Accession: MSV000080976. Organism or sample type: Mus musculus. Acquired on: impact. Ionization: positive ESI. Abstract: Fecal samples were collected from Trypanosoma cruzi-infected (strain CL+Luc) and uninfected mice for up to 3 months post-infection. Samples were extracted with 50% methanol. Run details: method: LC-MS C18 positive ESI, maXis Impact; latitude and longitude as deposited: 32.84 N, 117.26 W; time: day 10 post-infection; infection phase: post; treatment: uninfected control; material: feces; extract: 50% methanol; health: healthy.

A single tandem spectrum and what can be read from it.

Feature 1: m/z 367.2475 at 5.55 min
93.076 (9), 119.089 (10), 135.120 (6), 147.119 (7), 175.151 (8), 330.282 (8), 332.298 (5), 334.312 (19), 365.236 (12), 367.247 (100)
Ion formula probably C19H36NaO5+. Another ion of the same compound would help confirm this.
